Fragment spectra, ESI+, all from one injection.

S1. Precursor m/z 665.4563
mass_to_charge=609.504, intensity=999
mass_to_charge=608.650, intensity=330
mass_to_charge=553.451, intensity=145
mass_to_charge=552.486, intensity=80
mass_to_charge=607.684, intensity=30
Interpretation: The ion is C42H64O4P+. The selected precursor is its M+2 isotope peak. Retention time: 58.8 min.

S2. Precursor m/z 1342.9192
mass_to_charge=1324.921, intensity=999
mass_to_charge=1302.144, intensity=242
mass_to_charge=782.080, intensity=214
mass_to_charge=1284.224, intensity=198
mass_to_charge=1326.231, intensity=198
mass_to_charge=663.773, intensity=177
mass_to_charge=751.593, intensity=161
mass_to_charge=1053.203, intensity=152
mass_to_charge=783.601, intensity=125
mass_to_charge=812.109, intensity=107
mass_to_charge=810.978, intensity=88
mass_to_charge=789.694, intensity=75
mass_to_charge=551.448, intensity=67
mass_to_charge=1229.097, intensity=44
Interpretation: The ion is C84H130NO8P2+. Another ion of the same compound would help confirm this. Much of the strong signal is not assigned to this ion. Retention time: 58.8 min.

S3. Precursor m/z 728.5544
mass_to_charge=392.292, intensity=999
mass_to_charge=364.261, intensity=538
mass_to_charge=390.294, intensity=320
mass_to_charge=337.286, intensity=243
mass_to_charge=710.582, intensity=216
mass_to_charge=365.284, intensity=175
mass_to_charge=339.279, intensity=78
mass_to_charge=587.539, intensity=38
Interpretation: Peaks explained: 392.292 C20H43NO4P+, 365.284 C26H37O+, 364.261 C18H39NO4P+, 337.286 C18H42O3P+. Ion formula probably C41H79NO7P+. Retention time: 58.9 min.

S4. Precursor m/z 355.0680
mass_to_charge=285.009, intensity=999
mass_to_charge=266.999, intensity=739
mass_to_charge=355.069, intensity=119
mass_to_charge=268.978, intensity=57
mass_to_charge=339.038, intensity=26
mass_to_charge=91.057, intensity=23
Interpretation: Reads as siloxane background ion. Retention time: 58.9 min.

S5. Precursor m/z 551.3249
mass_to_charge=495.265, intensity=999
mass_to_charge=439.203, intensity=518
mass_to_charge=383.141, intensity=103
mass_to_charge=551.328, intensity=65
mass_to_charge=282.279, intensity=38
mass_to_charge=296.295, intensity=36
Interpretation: Fragment formulas: 495.265 C30H40O4P+, 439.203 C26H32O4P+. Tentatively bis(2,4-ditert-butylphenyl) phenyl phosphate, CC(C)(C)c1ccc(OP(=O)(Oc2ccccc2)Oc2ccc(C(C)(C)C)cc2C(C)(C)C)c(C(C)(C)C)c1 (C34H47O4P, [M+H]+). Class: Organic phosphoric acids and derivatives. Retention time: 58.9 min.
Chance of each structure for C34H47O4P [M+H]+: bis(2,4-ditert-butylphenyl) phenyl phosphate, CC(C)(C)c1ccc(OP(=O)(Oc2ccccc2)Oc2ccc(C(C)(C)C)cc2C(C)(C)C)c(C(C)(C)C)c1 (0.53); other (0.47)

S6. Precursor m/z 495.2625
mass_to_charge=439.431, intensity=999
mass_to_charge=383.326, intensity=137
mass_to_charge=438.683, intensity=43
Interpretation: The ion is C30H40O4P+. A better scan would help confirm this. Much of the strong signal is not assigned to this ion. Retention time: 58.9 min.

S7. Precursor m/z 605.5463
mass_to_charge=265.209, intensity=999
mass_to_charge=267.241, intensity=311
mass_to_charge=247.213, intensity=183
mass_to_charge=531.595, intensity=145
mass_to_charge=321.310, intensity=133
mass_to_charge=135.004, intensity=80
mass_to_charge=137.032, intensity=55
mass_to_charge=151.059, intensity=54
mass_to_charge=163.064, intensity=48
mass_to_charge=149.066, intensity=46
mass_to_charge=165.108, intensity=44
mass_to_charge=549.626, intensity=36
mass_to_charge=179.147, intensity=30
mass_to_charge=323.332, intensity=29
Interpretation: The ion is C39H73O4+. A better scan would help confirm this. Retention time: 59.0 min.

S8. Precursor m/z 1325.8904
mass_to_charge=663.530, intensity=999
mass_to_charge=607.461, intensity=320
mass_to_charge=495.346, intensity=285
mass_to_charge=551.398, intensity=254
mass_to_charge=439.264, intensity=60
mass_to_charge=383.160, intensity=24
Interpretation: Ion formula probably C84H127O8P2+. Another ion of the same compound would help confirm this. Much of the strong signal is not assigned to this ion. Retention time: 59.0 min.

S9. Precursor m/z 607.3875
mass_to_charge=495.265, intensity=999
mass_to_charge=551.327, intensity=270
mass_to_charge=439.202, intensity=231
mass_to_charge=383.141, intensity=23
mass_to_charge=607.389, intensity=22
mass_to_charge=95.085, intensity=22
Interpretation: Likely formula C38H55O4P ([M+H]+, ion C38H56O4P+). Class: Organic phosphoric acids and derivatives. Retention time: 59.0 min.
Chance of each structure for C38H55O4P [M+H]+: CC(C)(C)c1ccc(OP(=O)(Oc2ccc(C(C)(C)C)cc2C(C)(C)C)Oc2ccc(C(C)(C)C)cc2C(C)(C)C)cc1 (in silico) (0.16); (2-tert-butylphenyl) bis(2,4-ditert-butylphenyl) phosphate, CC(C)(C)c1ccc(OP(=O)(Oc2ccccc2C(C)(C)C)Oc2ccc(C(C)(C)C)cc2C(C)(C)C)c(C(C)(C)C)c1 (0.04); other (0.80)

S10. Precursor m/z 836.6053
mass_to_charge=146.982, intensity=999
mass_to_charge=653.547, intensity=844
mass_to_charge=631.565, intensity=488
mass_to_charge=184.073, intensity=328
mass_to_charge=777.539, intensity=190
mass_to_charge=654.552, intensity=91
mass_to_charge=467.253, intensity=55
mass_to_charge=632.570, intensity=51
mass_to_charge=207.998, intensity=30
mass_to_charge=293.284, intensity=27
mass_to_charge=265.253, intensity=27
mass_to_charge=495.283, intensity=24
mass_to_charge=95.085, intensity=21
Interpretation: Tentatively the lipid PC 38:2 (C46H88NO8P, [M+Na]+). A better scan would help confirm this. Retention time: 59.2 min.

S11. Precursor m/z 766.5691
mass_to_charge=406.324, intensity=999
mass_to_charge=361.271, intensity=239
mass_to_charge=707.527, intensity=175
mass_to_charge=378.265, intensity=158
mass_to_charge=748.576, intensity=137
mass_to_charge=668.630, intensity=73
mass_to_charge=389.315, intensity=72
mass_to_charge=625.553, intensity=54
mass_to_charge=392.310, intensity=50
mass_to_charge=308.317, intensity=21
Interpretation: Ion formula probably C44H81NO7P+. A better scan would help confirm this. Retention time: 59.2 min.

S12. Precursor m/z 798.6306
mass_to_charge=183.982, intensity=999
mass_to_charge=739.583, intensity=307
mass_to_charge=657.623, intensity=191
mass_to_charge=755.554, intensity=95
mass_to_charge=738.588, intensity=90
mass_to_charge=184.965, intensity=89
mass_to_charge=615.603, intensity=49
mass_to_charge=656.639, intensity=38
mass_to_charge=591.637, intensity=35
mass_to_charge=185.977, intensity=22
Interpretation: Ion formula probably C46H89NO7P+. A better scan would help confirm this. Retention time: 59.3 min.

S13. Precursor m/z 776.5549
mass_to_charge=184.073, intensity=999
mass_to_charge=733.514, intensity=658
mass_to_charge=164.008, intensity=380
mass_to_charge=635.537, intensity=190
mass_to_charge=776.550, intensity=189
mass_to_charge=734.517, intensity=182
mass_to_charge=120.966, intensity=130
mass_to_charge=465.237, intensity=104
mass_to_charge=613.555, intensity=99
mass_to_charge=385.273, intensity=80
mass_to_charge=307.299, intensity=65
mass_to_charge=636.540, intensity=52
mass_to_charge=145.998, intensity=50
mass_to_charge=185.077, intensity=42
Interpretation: Ion formula probably C45H79NO7P+. A better scan would help confirm this. Retention time: 59.4 min.

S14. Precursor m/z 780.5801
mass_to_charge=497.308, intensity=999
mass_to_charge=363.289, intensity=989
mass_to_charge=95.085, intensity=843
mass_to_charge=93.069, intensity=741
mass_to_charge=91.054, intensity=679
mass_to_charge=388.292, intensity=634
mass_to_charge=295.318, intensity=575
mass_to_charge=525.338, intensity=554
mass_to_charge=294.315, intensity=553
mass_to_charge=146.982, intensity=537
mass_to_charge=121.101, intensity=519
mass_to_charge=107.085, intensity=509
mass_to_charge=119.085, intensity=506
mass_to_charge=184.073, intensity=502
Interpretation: By mass alone: 95.085 C7H11+, 93.069 C7H9+, 91.054 C7H7+. Retention time: 59.5 min.

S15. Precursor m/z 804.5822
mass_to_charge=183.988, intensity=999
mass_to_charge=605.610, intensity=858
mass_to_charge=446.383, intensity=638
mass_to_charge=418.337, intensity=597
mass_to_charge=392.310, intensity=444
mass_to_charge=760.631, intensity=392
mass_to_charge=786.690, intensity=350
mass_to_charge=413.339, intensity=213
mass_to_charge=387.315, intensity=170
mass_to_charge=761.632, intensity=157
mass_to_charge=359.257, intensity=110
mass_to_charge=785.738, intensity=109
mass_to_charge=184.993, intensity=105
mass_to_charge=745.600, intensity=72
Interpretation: Ion formula probably C47H83NO7P+. A better scan would help confirm this. Retention time: 59.7 min.

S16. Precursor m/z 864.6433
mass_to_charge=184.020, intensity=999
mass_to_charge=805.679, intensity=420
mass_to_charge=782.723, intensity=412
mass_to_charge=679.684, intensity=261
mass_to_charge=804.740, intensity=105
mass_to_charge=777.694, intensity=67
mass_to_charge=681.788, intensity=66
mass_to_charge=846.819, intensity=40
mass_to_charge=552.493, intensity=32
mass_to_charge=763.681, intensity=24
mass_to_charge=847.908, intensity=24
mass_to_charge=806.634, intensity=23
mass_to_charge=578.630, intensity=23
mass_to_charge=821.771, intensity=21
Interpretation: Ion formula probably C50H91NO8P+. Retention time: 59.7 min.

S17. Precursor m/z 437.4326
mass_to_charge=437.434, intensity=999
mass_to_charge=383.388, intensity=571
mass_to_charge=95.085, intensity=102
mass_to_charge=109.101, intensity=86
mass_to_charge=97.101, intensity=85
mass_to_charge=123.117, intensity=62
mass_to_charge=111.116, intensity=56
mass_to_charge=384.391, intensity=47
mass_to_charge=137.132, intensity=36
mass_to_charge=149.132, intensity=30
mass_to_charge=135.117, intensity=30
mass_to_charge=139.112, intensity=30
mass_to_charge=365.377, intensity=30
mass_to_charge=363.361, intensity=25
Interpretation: Tentative formulas, best first: C29H57O2+, score 0.85. By mass alone: 109.101 C8H13+, 97.101 C7H13+, 95.085 C7H11+. Retention time: 59.8 min.

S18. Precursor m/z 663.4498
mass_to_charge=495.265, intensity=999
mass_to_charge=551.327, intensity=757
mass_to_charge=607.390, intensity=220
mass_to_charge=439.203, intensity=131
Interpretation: Main product ions: 551.327 C34H48O4P+, 495.265 C30H40O4P+. [M+H]+ of C42H63O4P; probably Tris(2,4-di-tert-butylphenyl)phosphate, CC(C)(C)c1ccc(OP(=O)(Oc2ccc(C(C)(C)C)cc2C(C)(C)C)Oc2ccc(C(C)(C)C)cc2C(C)(C)C)c(C(C)(C)C)c1 or a near isomer. Class: Organic phosphoric acids and derivatives. Retention time: 59.8 min.
Chance of each structure for C42H63O4P [M+H]+: Tris(2,4-di-tert-butylphenyl)phosphate, CC(C)(C)c1ccc(OP(=O)(Oc2ccc(C(C)(C)C)cc2C(C)(C)C)Oc2ccc(C(C)(C)C)cc2C(C)(C)C)c(C(C)(C)C)c1 (0.40); tris(3,5-ditert-butylphenyl) phosphate, CC(C)(C)c1cc(OP(=O)(Oc2cc(C(C)(C)C)cc(C(C)(C)C)c2)Oc2cc(C(C)(C)C)cc(C(C)(C)C)c2)cc(C(C)(C)C)c1 (0.04); other (0.56)

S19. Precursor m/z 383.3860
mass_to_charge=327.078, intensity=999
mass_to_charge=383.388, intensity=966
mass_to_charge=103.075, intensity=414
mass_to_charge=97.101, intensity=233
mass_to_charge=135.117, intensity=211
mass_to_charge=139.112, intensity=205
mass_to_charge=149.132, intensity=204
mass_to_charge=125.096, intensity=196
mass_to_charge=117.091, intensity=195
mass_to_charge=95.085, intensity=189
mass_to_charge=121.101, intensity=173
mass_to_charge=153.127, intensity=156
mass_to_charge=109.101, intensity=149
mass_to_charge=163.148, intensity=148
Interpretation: Peaks explained: 139.112 C9H15O+, 135.117 C10H15+, 103.075 C5H11O2+, 97.101 C7H13+. Likely formula C25H50O2 ([M+H]+, ion C25H51O2+). Class: Fatty Acyls. Retention time: 59.8 min.
Chance of each structure for C25H50O2 [M+H]+: Methyl tetracosanoate, CCCCCCCCCCCCCCCCCCCCCCCC(=O)OC (0.38); other (0.62)

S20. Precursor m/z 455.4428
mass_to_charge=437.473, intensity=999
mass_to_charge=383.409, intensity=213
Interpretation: Ion formula probably C29H59O3+. A better scan would help confirm this. Much of the strong signal is not assigned to this ion. Retention time: 59.9 min.

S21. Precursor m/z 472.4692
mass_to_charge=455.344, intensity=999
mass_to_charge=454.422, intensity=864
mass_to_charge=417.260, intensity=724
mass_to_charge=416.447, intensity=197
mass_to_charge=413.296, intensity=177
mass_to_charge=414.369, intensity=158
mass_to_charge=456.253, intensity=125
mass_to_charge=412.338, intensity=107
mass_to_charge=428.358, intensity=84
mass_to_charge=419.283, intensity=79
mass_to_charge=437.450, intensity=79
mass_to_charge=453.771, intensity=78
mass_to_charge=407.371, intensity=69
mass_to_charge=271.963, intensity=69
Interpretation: Ion formula probably C29H62NO3+. A better scan would help confirm this. Much of the strong signal is not assigned to this ion. Retention time: 59.9 min.

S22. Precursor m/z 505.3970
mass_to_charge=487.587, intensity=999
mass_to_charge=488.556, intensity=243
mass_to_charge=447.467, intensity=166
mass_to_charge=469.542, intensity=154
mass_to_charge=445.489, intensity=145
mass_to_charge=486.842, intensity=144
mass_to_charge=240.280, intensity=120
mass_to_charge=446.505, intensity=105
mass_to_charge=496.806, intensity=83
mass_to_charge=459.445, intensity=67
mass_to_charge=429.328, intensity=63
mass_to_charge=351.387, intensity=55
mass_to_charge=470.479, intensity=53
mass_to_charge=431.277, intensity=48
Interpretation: Ion formula probably C30H53N2O4+. A better scan would help confirm this. Retention time: 60.0 min.

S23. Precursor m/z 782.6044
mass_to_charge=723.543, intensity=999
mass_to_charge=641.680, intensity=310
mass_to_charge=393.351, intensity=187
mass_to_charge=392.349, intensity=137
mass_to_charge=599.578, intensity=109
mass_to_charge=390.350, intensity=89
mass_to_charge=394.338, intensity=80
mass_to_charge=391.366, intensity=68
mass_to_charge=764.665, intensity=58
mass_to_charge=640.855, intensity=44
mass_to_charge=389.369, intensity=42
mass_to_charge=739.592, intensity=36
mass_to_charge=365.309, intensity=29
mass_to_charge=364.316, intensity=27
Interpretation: Ion formula probably C45H85NO7P+. A better scan would help confirm this. Much of the strong signal is not assigned to this ion. Retention time: 60.0 min.

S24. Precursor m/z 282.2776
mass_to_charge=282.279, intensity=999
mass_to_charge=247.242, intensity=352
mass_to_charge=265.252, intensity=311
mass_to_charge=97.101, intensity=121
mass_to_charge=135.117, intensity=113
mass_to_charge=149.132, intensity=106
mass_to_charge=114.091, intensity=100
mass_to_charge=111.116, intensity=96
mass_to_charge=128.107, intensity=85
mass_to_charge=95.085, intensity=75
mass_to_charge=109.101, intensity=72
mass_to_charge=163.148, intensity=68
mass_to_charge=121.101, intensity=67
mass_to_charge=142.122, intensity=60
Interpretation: Tentatively the lipid FA 18:1 amide (C18H35NO, [M+H]+). Retention time: 60.1 min.

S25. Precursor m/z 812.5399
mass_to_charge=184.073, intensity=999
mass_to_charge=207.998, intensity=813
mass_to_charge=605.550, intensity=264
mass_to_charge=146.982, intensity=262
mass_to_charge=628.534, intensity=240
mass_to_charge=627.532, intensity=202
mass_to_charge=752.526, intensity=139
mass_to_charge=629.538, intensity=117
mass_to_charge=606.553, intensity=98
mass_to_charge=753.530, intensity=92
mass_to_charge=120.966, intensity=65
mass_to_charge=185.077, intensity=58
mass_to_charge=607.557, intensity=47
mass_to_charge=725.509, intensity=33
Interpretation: Probably PS 38:4, C44H78NO10P, as [M+H]+. Retention time: 60.1 min.

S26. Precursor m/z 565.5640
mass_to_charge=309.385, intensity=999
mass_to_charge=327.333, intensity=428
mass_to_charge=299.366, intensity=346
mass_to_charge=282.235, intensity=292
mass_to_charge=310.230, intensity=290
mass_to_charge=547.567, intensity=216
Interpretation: The ion is C36H73N2O2+. A better scan would help confirm this. Much of the strong signal is not assigned to this ion. Retention time: 60.3 min.

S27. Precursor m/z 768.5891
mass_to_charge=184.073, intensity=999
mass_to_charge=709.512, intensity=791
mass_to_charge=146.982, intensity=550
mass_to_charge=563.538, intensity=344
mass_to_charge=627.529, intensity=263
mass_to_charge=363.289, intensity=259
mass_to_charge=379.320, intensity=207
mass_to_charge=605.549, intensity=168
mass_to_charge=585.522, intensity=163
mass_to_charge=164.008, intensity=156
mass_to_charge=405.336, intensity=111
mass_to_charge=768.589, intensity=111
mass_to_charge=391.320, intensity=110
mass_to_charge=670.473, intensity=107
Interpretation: Unassigned. Retention time: 60.3 min.

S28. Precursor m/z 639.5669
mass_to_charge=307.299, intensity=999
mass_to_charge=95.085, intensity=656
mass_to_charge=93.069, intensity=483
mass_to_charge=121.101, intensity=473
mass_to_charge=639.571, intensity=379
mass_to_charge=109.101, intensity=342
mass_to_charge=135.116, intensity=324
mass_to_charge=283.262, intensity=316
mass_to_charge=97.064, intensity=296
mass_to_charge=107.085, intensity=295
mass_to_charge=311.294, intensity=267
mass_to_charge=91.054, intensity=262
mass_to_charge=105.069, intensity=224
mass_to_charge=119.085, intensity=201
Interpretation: Ion formula probably C43H75O3+. Retention time: 60.3 min.

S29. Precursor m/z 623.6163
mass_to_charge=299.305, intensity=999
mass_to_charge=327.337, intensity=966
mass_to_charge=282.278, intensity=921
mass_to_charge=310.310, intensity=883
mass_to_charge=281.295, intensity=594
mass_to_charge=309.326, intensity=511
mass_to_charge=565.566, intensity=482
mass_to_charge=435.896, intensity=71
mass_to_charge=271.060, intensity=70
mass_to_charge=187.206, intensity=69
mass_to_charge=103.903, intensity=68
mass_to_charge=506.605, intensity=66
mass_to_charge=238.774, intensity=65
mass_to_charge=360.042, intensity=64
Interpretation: Ion formula probably C38H79N4O2+. A better scan would help confirm this. Retention time: 60.3 min.
Chance of each structure for C38H78N4O2 [M+H]+: CCCCCCCCCCCCCCCC(=O)NCCNCCNCCNC(=O)CCCCCCCCCCCCCCC (0.27); other (0.73)

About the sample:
Source: Homo sapiens
MS platform: LTQ Orbitrap Velos
Time: 3 hours
Treatment: mock infection
Material: Calu-3 2B4 cells
Method: lipidomics, positive mode
Data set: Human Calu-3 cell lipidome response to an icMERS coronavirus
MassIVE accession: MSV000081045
